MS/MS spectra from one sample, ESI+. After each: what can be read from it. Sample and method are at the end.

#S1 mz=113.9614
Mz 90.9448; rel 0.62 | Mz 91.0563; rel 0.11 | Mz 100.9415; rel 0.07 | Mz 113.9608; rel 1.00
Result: Likely inorganic or metal-containing ion. This scan alone may not settle the call. (p = 0.63). Eluted at 94 s.

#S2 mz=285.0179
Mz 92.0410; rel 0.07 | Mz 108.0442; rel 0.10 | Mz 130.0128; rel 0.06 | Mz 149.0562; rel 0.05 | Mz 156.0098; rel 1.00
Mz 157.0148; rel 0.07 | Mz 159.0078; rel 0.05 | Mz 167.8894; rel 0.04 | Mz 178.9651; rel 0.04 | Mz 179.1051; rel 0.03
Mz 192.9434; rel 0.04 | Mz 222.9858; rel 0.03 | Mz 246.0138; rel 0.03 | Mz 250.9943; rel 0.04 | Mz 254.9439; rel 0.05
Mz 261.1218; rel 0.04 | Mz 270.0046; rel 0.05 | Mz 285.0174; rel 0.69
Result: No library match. Candidate ion formulas, none certain: C10H9N2O6S+ (62% of fragment height). Eluted at 104 s.

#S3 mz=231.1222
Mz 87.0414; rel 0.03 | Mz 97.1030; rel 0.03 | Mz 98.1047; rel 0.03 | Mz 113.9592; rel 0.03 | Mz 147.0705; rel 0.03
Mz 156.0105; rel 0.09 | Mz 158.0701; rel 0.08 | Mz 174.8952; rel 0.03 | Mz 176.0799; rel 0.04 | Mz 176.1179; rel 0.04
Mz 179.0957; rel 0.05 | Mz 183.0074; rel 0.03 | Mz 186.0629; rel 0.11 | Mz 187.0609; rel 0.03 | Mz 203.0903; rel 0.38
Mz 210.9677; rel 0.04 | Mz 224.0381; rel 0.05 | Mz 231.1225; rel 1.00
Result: Best ion formula, uncertain: C12H15N4O+. This scan alone may not settle the call. Eluted at 105 s.

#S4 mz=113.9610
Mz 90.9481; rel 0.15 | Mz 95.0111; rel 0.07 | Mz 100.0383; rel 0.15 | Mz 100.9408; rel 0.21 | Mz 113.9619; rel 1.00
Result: Likely inorganic or metal-containing ion. This scan alone may not settle the call. (p = 0.64). Eluted at 123 s.

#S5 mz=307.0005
Mz 105.0320; rel 0.09 | Mz 108.0407; rel 0.25; ann C4H7NNaO+ | Mz 130.0139; rel 0.14 | Mz 150.0581; rel 0.17 | Mz 156.0099; rel 1.00
Mz 157.0116; rel 0.09 | Mz 179.0031; rel 0.12 | Mz 239.0112; rel 0.10 | Mz 241.1700; rel 0.13 | Mz 262.9889; rel 0.10
Mz 271.0512; rel 0.11 | Mz 285.0222; rel 0.16 | Mz 287.0164; rel 0.14 | Mz 288.0168; rel 0.09 | Mz 289.2656; rel 0.11
Mz 304.9397; rel 0.10 | Mz 305.1521; rel 0.10 | Mz 307.0012; rel 0.91; ann C10H9ClN4NaO2S+ precursor
Result: [M+Na]+ of C10H9ClN4O2S, probably Sulfachloropyridazine, Nc1ccc(S(=O)(=O)Nc2ccc(Cl)nn2)cc1. Class: Benzene and substituted derivatives. Another ion of the same compound would help confirm this. (p = 0.74). Eluted at 135 s.

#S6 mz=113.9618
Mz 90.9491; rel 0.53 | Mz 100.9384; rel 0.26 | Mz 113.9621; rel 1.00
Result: Likely inorganic or metal-containing ion. This scan alone may not settle the call. (p = 0.66). Eluted at 172 s.

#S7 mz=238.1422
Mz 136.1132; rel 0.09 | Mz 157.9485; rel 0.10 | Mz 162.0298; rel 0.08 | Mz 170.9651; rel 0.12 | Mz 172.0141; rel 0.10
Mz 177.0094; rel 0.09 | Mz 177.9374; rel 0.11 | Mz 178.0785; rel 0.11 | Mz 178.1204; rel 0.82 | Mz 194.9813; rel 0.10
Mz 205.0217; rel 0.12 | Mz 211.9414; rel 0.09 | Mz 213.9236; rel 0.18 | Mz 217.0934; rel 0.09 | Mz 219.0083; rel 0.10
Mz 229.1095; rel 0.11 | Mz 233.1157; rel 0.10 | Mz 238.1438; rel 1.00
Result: Composition C13H20NO3+; not identified further. This scan alone may not settle the call. Some main peaks are unassigned, so the spectrum may be mixed. Eluted at 279 s.

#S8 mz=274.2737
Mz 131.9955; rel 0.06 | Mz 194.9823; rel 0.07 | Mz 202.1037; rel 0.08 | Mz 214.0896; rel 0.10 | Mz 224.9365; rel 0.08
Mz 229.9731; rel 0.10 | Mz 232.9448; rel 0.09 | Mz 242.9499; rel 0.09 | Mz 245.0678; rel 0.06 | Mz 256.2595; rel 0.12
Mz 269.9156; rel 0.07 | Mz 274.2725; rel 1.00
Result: Best ion formula, uncertain: C16H36NO2+. Eluted at 321 s.

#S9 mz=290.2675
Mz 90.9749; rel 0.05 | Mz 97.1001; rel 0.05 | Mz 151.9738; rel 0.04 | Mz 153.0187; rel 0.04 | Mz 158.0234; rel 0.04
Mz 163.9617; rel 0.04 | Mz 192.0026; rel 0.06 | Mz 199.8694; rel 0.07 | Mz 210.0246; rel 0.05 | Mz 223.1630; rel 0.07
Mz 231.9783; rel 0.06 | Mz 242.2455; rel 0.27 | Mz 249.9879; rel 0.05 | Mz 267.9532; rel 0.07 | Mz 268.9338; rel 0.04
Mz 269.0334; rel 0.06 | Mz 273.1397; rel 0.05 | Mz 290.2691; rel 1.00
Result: Best ion formula, uncertain: C16H36NO3+. This scan alone may not settle the call. Eluted at 326 s.

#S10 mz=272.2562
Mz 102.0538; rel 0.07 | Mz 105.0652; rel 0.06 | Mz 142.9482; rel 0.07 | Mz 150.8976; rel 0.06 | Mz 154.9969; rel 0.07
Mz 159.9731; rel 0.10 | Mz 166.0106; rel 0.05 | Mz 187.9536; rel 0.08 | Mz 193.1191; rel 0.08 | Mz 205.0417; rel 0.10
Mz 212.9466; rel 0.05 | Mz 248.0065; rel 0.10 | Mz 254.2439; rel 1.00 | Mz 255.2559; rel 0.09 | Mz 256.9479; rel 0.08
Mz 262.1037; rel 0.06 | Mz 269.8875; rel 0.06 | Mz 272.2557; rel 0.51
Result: Composition C16H34NO2+; not identified further. This scan alone may not settle the call. Eluted at 331 s.

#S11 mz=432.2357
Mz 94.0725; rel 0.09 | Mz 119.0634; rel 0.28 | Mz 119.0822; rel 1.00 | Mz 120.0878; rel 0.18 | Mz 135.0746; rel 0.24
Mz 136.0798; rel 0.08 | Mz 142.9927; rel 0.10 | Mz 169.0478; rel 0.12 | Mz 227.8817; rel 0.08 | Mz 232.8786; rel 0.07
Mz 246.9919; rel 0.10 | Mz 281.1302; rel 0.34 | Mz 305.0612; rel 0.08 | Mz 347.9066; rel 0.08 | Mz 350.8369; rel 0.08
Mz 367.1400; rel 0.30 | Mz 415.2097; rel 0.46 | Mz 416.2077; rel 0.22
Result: Composition C24H34NO6+; not identified further. This scan alone may not settle the call. Some main peaks are unassigned, so the spectrum may be mixed. Eluted at 368 s.

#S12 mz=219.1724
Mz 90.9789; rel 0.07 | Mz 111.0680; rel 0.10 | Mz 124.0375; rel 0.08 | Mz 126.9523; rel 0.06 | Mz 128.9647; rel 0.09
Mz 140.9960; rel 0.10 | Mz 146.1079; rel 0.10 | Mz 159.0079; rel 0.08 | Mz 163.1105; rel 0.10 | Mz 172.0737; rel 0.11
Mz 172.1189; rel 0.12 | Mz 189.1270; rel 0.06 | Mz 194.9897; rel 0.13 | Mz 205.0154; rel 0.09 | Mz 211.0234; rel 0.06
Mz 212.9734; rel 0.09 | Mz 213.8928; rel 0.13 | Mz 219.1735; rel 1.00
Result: Best ion formula, uncertain: C15H23O+. This scan alone may not settle the call. Eluted at 455 s.

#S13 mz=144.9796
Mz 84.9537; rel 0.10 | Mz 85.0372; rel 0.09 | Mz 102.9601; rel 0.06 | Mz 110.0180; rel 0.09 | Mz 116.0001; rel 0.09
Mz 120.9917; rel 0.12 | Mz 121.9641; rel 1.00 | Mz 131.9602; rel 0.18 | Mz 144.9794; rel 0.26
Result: Likely inorganic or metal-containing ion. This scan alone may not settle the call. (p = 0.72). Eluted at 516 s.

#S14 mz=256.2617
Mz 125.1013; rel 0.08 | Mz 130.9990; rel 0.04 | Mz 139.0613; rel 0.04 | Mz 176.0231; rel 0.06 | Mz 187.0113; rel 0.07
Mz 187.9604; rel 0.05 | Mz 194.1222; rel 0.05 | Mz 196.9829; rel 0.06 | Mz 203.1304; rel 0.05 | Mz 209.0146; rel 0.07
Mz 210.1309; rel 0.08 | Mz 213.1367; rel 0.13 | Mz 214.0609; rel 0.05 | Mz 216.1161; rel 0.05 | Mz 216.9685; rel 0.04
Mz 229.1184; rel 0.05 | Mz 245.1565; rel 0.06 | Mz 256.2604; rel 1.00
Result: Best ion formula, uncertain: C16H34NO+. This scan alone may not settle the call. Eluted at 548 s.

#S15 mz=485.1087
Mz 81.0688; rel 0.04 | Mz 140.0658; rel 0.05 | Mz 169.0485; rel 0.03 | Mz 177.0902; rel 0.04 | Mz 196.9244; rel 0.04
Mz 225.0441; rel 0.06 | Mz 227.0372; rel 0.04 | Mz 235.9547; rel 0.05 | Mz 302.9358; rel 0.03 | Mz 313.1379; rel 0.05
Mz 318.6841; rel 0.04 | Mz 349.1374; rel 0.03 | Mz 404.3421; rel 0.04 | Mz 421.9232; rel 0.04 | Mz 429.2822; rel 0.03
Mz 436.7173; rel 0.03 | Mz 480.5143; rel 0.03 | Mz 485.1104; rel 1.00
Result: Best ion formula, uncertain: C23H21F3N2NaO3S+. Another ion of the same compound would help confirm this. Eluted at 553 s.

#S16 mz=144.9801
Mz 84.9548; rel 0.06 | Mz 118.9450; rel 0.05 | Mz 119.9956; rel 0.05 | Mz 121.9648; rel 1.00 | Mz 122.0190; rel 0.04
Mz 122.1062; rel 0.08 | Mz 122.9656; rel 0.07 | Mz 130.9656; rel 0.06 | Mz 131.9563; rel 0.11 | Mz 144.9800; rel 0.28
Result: Likely inorganic or metal-containing ion. (p = 0.80). Eluted at 556 s.

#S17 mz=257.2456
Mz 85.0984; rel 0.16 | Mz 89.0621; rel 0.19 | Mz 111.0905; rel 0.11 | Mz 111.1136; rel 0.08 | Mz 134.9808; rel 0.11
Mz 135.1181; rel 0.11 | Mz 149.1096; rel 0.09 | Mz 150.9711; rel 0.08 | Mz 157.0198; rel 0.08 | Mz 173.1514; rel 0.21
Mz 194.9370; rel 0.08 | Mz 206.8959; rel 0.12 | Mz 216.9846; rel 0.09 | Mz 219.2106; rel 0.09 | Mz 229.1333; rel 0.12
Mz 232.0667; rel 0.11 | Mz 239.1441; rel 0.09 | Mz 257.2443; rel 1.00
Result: Composition C16H33O2+; not identified further. This scan alone may not settle the call. Some main peaks are unassigned, so the spectrum may be mixed. Eluted at 607 s.

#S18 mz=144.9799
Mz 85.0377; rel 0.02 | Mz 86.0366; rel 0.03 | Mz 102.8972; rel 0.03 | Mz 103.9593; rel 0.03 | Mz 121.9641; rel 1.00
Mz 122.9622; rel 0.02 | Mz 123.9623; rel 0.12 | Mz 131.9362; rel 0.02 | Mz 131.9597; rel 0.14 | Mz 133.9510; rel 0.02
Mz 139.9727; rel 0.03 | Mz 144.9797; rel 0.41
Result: Likely inorganic or metal-containing ion. (p = 0.80). Eluted at 611 s.

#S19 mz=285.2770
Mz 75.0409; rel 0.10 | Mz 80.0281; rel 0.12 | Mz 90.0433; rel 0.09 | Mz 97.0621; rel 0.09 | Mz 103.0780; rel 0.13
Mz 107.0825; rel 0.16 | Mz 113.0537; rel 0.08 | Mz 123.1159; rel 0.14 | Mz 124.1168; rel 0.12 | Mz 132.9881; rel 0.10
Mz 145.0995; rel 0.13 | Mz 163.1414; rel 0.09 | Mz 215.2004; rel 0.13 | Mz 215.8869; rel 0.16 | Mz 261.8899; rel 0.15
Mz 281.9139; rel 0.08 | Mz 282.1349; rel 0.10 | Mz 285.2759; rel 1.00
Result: Composition C18H37O2+; not identified further. This scan alone may not settle the call. Eluted at 666 s.

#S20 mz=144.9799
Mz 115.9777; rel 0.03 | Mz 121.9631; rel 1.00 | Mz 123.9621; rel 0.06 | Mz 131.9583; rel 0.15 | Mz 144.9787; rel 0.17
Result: Likely inorganic or metal-containing ion. (p = 0.80). Eluted at 668 s.

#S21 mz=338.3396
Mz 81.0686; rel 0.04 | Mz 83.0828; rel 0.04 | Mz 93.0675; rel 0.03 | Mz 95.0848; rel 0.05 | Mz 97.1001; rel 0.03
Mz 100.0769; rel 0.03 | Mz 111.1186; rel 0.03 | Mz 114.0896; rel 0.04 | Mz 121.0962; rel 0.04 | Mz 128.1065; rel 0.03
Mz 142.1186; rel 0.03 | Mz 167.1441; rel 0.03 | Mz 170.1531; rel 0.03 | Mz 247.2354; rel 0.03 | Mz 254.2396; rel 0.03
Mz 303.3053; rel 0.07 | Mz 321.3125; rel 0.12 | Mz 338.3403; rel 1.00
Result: A weak lead: FA 22:1 amide, C22H43NO, [M+H]+. Eluted at 684 s.

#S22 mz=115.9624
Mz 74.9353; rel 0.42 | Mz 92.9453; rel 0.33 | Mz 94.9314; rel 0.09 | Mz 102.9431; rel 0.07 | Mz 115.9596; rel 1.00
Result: Likely inorganic or metal-containing ion. This scan alone may not settle the call. (p = 0.77). Eluted at 690 s.

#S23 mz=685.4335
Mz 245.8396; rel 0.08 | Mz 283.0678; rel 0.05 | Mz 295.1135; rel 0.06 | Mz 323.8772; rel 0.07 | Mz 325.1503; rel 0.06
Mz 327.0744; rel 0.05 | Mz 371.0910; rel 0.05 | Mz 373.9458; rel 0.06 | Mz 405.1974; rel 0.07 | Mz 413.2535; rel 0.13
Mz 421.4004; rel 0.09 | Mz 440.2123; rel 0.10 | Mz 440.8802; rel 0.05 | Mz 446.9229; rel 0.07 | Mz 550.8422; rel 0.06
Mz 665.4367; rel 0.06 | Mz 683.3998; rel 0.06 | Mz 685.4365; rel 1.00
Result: Composition C42H63NaO4P+; not identified further. Another ion of the same compound would help confirm this. Eluted at 691 s.

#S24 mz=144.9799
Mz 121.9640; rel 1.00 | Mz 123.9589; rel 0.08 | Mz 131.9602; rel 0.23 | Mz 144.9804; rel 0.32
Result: Likely inorganic or metal-containing ion. This scan alone may not settle the call. (p = 0.78). Eluted at 694 s.

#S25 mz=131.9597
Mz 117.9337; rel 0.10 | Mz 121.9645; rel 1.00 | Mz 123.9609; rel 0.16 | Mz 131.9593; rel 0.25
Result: Likely inorganic or metal-containing ion. (p = 0.80). Eluted at 704 s.

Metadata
Mass spectrometer: maXis 4G
Run type: blank
Dataset: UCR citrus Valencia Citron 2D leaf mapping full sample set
